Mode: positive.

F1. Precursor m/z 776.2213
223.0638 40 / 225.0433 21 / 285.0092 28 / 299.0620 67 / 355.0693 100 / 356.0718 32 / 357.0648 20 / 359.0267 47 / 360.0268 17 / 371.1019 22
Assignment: Likely siloxane background ion. (p = 0.95). Retention 13.5 min.

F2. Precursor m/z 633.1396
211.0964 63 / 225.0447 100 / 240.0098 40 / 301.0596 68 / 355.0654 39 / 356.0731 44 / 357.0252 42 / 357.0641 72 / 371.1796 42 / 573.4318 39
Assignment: Composition C27H30NaO16+; not identified further. Another ion of the same compound would help confirm this. (p = 0.97). Retention 11.4 min.

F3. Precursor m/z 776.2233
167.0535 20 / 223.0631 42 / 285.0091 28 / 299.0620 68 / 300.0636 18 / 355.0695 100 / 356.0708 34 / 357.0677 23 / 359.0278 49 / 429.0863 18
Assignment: Likely siloxane background ion. (p = 0.95). Retention 13.6 min.

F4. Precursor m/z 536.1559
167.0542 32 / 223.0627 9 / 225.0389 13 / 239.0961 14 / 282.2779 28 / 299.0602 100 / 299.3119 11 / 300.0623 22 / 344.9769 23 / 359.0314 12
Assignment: Likely siloxane background ion. (p = 0.95). Retention 14.5 min.

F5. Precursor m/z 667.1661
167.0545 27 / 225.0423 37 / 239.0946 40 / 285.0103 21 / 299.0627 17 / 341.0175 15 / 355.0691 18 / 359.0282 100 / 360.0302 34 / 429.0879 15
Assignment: Likely siloxane background ion. (p = 0.95). Retention 12.6 min.

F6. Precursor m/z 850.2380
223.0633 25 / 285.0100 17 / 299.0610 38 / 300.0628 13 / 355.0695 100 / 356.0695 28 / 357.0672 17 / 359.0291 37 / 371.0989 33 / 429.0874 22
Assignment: Likely siloxane background ion. (p = 0.95). Retention 14.3 min.

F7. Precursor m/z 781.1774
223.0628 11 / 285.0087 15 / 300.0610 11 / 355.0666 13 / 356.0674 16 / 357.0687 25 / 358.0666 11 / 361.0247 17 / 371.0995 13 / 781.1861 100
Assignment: Likely siloxane background ion. This scan alone may not settle the call. (p = 0.93). Retention 13.5 min.

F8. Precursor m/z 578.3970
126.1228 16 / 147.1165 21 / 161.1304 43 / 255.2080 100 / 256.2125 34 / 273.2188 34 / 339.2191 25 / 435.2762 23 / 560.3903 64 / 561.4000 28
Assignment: [M+H]+ of C33H55NO7; a weak lead is CC1CCC2(NC1)OC1CC3C4CCC5CC(OC6OC(CO)C(O)C(O)C6O)CCC5(C)C4CCC3(C)C1C2C or something close to it. Likely class: Steroids and steroid derivatives. (p = 0.69). Retention 2.4 min.
Candidates for C33H55NO7 [M+H]+, with the chance of each: CC1CCC2(NC1)OC1CC3C4CCC5CC(OC6OC(CO)C(O)C(O)C6O)CCC5(C)C4CCC3(C)C1C2C: 69%; something else: 31%
Peak formulas, by exact mass: 147.1165: C11H15+; 255.2080: C19H27+; 273.2188: C19H29O+; 339.2191: C19H31O5+; 435.2762: C25H39O6+; 560.3903: C33H54NO6+ (loss of H2O)

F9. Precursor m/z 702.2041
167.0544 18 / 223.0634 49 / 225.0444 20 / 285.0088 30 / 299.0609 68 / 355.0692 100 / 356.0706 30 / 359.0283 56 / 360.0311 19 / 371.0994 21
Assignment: Likely siloxane background ion. (p = 0.95). Retention 12.6 min.

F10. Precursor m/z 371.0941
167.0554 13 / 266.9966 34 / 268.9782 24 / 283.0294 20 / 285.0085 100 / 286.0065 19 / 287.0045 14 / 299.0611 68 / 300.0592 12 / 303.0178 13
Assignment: Likely siloxane background ion. (p = 0.95). Retention 10.0 min.

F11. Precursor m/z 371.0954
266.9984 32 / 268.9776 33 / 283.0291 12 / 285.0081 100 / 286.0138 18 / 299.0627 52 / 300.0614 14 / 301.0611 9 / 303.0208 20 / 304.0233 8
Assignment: Likely siloxane background ion. (p = 0.95). Retention 11.4 min.

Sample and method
Acquired on: maXis
Run type: blank
Project: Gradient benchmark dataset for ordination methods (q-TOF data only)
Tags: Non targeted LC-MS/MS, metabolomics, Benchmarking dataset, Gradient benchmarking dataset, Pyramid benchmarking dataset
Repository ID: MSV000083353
